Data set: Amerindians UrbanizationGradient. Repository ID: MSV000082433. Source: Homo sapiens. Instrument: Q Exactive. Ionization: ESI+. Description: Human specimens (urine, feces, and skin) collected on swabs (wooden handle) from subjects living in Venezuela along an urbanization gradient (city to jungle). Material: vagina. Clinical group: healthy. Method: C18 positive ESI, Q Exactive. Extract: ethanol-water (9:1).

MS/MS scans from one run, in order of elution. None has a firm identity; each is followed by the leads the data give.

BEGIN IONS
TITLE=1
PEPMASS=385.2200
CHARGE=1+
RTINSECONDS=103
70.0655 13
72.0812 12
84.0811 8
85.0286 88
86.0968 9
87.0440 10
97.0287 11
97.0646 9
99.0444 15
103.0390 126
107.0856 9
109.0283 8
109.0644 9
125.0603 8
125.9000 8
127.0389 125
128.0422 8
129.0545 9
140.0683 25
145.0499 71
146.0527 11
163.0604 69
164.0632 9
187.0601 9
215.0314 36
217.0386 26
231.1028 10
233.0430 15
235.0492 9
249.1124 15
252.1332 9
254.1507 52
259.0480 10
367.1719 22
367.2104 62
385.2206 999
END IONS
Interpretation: Precursor loses H2O to 367.2104. By mass alone: 125.0603 C7H9O2+, 107.0856 C8H11+, 103.0390 C4H7O3+, 99.0444 C5H7O2+, 97.0287 C5H5O2+, 87.0440 C4H7O2+, 86.0968 C5H12N+, 85.0286 C4H5O2+, 84.0811 C5H10N+, 72.0812 C4H10N+, 70.0655 C4H8N+. Formula: undetermined. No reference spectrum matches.

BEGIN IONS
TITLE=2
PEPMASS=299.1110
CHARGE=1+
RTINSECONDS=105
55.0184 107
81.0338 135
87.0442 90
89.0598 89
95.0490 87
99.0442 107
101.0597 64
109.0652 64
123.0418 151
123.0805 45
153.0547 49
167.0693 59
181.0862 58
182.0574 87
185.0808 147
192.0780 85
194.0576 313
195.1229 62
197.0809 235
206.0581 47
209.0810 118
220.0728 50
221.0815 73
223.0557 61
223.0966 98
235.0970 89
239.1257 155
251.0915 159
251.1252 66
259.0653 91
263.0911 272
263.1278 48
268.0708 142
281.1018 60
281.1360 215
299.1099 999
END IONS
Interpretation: Precursor loses H2O to 281.1018, 2 H2O to 263.0911, C5H8O4 to 167.0693. By mass alone: 153.0547 C8H9O3+, 109.0652 C7H9O+, 101.0597 C5H9O2+, 99.0442 C5H7O2+, 89.0598 C4H9O2+, 87.0442 C4H7O2+, 81.0338 C5H5O+, 55.0184 C3H3O+. Possible markers: 89.0598 (polyethylene glycol unit). Formula: undetermined. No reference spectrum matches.

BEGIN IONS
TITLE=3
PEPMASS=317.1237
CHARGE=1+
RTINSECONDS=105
55.0184 40
61.0288 28
62.0605 59
73.0287 37
81.0337 95 C5H5O+
81.0701 63 C6H9+
84.0809 29
87.0442 36
97.0285 29
102.0914 999
103.0947 84
115.0390 67 C5H7O3+
123.1169 210 C9H15+
124.1205 36
128.1072 30
153.0548 55 C8H9O3+
165.0552 33
167.0705 97 C9H11O3+
170.0574 108 C8H10O4+•
178.0626 64
181.0856 35
182.0574 87
185.0810 112 C9H13O4+
192.0777 29
194.0575 297 C10H10O4+•
195.0644 38
197.0808 219 C10H13O4+
209.0810 214 C11H13O4+
220.0724 37
221.0817 62 C12H13O4+
223.0965 38
227.0917 52 C11H15O5+
235.0966 55 C13H15O4+
251.0915 69 C13H15O5+
263.0914 229 C14H15O5+
281.1020 84 C14H17O6+
END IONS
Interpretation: C14H21O8+; most likely C14H20O8 as [M+H]+. No structure assigned.

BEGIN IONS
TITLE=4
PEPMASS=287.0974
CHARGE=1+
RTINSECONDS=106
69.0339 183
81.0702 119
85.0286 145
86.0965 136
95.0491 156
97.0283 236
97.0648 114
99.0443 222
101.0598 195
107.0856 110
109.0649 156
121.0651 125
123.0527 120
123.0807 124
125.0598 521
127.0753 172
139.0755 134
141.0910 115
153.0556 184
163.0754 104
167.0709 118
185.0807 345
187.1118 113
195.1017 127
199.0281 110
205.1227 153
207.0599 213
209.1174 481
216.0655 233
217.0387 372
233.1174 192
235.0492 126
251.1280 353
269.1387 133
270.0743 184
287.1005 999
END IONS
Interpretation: By mass alone: 86.0965 C5H12N+, 85.0286 C4H5O2+, 81.0702 C6H9+, 69.0339 C4H5O+. Possible markers: 86.0965 (leucine or isoleucine immonium). Formula: undetermined. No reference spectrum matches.

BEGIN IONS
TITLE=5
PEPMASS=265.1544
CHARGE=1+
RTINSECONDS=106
55.0548 49 C4H7+
72.0811 999 C4H10N+
84.0446 60 C4H6NO+
91.0543 45 C7H7+
120.0809 109 C8H10N+
129.0659 45 C5H9N2O2+
130.0500 337 C5H8NO3+
136.0758 50 C8H10NO+
147.0764 38
166.0864 153 C9H12NO2+
265.1533 26 precursor
END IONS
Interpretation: Likely Valylphenylalanine, CC(C)C(N)C(=O)NC(Cc1ccccc1)C(=O)O or a close isomer (C14H20N2O3, [M+H]+). Class: Carboxylic acids and derivatives.
Candidates for C14H20N2O3 [M+H]+, with the chance of each: Valylphenylalanine, CC(C)C(N)C(=O)NC(Cc1ccccc1)C(=O)O 72% | none of these 28%

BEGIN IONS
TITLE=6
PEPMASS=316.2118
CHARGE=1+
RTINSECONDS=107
62.0605 54 C2H8NO+
81.0701 57 C6H9+
84.0809 25
102.0914 999 C5H12NO+
103.0948 22
115.0391 42 C5H7O3+
123.1168 219 C9H15+
128.1070 35
167.0704 22
182.0574 20
185.0807 27
194.0574 87
197.0809 48
209.0809 57
255.1205 22
263.0912 40
316.2117 425 precursor
END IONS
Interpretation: C16H30NO5+; most likely C16H29NO5 as [M+H]+. No structure assigned. Class: Fatty Acyls.
Candidates for C16H29NO5 [M+H]+, with the chance of each: COC(=O)CCC(=O)OCCN1C(C)(C)CC(O)CC1(C)C 11% | CC1(C)CC(OC(=O)CCCC(=O)O)CC(C)(C)N1CCO (in silico) 3% | COC(=O)CCC(=O)OC1CC(C)(C)N(CCO)C(C)(C)C1 (in silico) 3% | none of these 83%

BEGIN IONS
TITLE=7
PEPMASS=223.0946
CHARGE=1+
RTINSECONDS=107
59.0497 135 C3H7O+
69.0702 45 C5H9+
71.0495 51 C4H7O+
81.0702 52 C6H9+
89.0599 188 C4H9O2+
93.0702 45 C7H9+
95.0491 99 C6H7O+
95.0856 53 C7H11+
99.0442 161 C5H7O2+
103.0755 55 C5H11O2+
105.0700 38 C8H9+
107.0857 57 C8H11+
109.0649 66 C7H9O+
109.1013 34 C8H13+
119.0857 52 C9H11+
121.0647 38 C8H9O+
121.1010 37
123.0806 145
125.0597 35 C7H9O2+
135.0803 61
137.0599 54 C8H9O2+
137.0964 65 C9H13O+
145.1014 51
147.0806 38 C10H11O+
151.0758 42 C9H11O2+
159.1174 35
163.0394 36
163.0756 39 C10H11O2+
163.1120 98
165.0912 133 C10H13O2+
177.0553 43
177.0910 39
187.1112 39
205.0847 81 C10H14NaO3+
205.1225 105
223.0946 999 precursor
END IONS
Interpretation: Best ion formula, uncertain: C10H16NaO4+.

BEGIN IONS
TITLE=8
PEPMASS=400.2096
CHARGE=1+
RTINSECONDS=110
60.0812 49 C3H10N+
85.0285 20
86.0965 170 C5H12N+
104.1070 963 C5H14NO+
125.0000 43 C2H6O4P+
140.0681 46
167.0703 76 C9H11O3+
168.0740 55
184.0734 999 C5H15NO4P+
217.1436 51 C11H21O4+
382.1982 69 C16H33NO7P+
400.2079 299 precursor
END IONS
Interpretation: Tentatively the lipid LPC 8:0;O (C16H34NO8P, [M+H]+).

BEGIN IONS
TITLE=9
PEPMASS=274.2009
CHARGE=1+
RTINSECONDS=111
58.0656 92
74.0604 185
81.0701 63 C6H9+
93.0701 85 C7H9+
95.0492 443 C6H7O+
95.0856 93 C7H11+
97.0646 80 C6H9O+
99.0441 386 C5H7O2+
101.0598 116 C5H9O2+
107.0857 77 C8H11+
109.0648 239 C7H9O+
111.0805 80 C7H11O+
113.0596 63 C6H9O2+
123.0805 82
125.0597 65 C7H9O2+
127.0754 67 C7H11O2+
133.1011 106 C10H13+
135.0804 134
141.0911 72 C8H13O2+
149.0962 66 C10H13O+
151.1118 193
153.0912 999
154.0947 62
169.1226 177 C10H17O2+
175.1127 65 C12H15O+
179.0705 256
179.1066 63 C11H15O2+
193.1224 126 C12H17O2+
203.1072 69
211.1331 700 C12H19O3+
221.0824 83
221.1169 158
239.0918 144
239.1286 99
243.1213 121
274.2028 190 precursor
END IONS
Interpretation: The ion is C14H28NO4+. This scan alone may not settle the call.

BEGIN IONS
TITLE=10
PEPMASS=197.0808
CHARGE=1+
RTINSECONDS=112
55.0184 21
73.0287 305 C3H5O2+
125.0598 291 C7H9O2+
137.0963 21
149.0599 23
151.0391 999 C8H7O3+
151.0747 47 C9H11O2+
152.0425 24
179.0704 346 C10H11O3+
197.0809 113 precursor
END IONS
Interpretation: [M+H]+ of C10H12O4; best candidate, uncertain: beta-Hydroxypropiovanillone, COc1cc(C(=O)CCO)ccc1O. Class: Organooxygen compounds.
Candidates for C10H12O4 [M+H]+, with the chance of each: beta-Hydroxypropiovanillone, COc1cc(C(=O)CCO)ccc1O 58% | 3-hydroxy-1-(3-hydroxy-4-methoxyphenyl)propan-1-one, COc1ccc(C(=O)CCO)cc1O 3% | none of these 39%

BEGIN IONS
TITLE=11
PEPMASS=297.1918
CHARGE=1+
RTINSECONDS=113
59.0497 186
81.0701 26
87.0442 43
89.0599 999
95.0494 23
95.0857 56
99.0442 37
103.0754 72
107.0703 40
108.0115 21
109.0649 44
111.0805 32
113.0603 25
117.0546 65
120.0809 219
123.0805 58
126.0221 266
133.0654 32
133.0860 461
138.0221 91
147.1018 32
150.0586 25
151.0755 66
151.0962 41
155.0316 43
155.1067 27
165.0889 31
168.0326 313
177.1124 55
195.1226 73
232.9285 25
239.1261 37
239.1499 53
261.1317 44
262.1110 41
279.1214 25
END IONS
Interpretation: By mass alone: 133.0860 C6H13O3+, 120.0809 C8H10N+, 103.0754 C5H11O2+, 95.0857 C7H11+, 89.0599 C4H9O2+, 59.0497 C3H7O+. Possible markers: 133.0860 (polyethylene glycol unit), 120.0809 (phenylalanine immonium), 89.0599 (polyethylene glycol unit). Formula: undetermined. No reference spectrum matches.

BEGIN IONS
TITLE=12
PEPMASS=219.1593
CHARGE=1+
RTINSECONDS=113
67.0546 80 C5H7+
71.0495 579 C4H7O+
73.0652 481 C4H9O+
81.0702 199 C6H9+
85.0650 149 C5H9O+
87.0442 92 C4H7O2+
93.0700 338 C7H9+
95.0493 75 C6H7O+
95.0856 452 C7H11+
97.0649 677 C6H9O+
99.0441 358 C5H7O2+
99.0806 707 C6H11O+
105.0701 135 C8H9+
107.0856 89 C8H11+
109.1014 80 C8H13+
111.0806 120 C7H11O+
119.0857 57 C9H11+
121.1018 81
123.0806 126
123.1167 79 C9H15+
125.0598 56
127.0754 121
137.0961 131 C9H13O+
137.1326 181 C10H17+
141.0910 55 C8H13O2+
147.1170 152 C11H15+
153.1275 96 C10H17O+
155.1069 160 C9H15O2+
165.0914 284
165.1277 237 C11H17O+
166.0942 71
172.9522 55
183.1020 999
183.1380 774 C11H19O2+
184.1051 247
201.1483 83 C11H21O3+
END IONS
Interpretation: C11H23O4+; most likely C11H22O4 as [M+H]+. No structure assigned.

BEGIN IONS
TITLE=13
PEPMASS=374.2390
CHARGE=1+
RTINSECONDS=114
59.0497 24
73.0288 34
73.0652 38
87.0442 999 C4H7O2+
89.0598 112 C4H9O2+
95.0492 27
101.0598 37
103.0389 25
113.0598 73 C6H9O2+
117.0913 30
131.0704 258 C6H11O3+
133.0860 43 C6H13O3+
175.0967 56 C8H15O4+
201.1121 21
219.1230 114
307.1749 50 C14H27O7+
END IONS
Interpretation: Best ion formula, uncertain: C15H36NO9+.
Candidates for C15H32O9 [M+NH4]+, with the chance of each: COC(O)COCCOCCOCCOCCOCCOCCO 41% | none of these 59%

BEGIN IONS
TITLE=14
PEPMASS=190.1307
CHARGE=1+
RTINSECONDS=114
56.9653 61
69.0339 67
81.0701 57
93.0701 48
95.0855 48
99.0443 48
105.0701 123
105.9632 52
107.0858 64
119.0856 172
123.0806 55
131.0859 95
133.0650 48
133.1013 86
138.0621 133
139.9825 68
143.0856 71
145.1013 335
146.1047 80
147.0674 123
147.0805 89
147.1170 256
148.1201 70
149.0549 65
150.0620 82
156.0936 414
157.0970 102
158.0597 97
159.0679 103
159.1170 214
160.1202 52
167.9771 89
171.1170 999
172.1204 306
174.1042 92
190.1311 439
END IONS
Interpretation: The ion is C13H17O+. What was isolated is the M+1 isotope of that ion.

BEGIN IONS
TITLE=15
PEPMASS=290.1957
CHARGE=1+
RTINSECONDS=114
71.0495 291 C4H7O+
81.0702 273 C6H9+
93.0701 279 C7H9+
95.0491 499 C6H7O+
95.0856 360 C7H11+
99.0442 801 C5H7O2+
101.0597 290 C5H9O2+
105.0697 280 C8H9+
107.0856 426 C8H11+
109.0650 495 C7H9O+
119.0857 267 C9H11+
121.0650 300 C8H9O+
123.0443 422 C7H7O2+
123.0804 715
125.0597 342 C7H9O2+
125.0960 518
130.0501 312
133.1012 263 C10H13+
135.0807 306
139.0393 606 C7H7O3+
143.1068 889 C8H15O2+
149.0961 275 C10H13O+
151.0761 440 C9H11O2+
153.0910 397 C9H13O2+
167.0701 264
183.1013 500
191.1069 392 C12H15O2+
195.1017 559 C11H15O3+
209.1174 506 C12H17O3+
209.1534 498 C13H21O2+
219.1020 341
227.1284 350 C12H19O4+
227.1645 279 C13H23O3+
237.1121 999
255.1228 752
290.1972 348 precursor
END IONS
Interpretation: Best ion formula, uncertain: C14H28NO5+.
